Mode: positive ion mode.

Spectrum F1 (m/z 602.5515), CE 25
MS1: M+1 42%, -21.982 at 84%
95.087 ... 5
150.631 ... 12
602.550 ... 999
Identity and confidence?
Composition C37H73NNaO3+; not identified further. This ion alone may not settle the call. RT = 12.2 min

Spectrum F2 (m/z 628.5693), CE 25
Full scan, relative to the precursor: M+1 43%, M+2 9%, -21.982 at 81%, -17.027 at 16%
81.071 ... 13 <C6H9+>
89.061 ... 7
95.087 ... 11 <C7H11+>
109.102 ... 8 <C8H13+>
157.134 ... 11
157.150 ... 7
313.275 ... 16
341.307 ... 10 <C21H41O3+>
342.312 ... 10
355.073 ... 10
355.286 ... 14
575.506 ... 8
593.512 ... 14
628.566 ... 999 <C39H75NNaO3+ (precursor)>
Identity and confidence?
Composition C39H75NNaO3+; not identified further. Class: Sphingolipids. This ion alone may not settle the call. (p = 0.93). RT = 12.2 min

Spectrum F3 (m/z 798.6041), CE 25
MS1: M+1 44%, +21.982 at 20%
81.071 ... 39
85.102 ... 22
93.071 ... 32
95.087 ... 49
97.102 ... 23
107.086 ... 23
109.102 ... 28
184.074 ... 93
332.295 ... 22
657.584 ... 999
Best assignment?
Composition C45H85NO8P+; not identified further. RT = 12.2 min

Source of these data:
Mass spectrometer: Thermo Q Exactive Plus Orbitrap
Method: positive mode, reversed phase C18
Run type: pooled QC
Run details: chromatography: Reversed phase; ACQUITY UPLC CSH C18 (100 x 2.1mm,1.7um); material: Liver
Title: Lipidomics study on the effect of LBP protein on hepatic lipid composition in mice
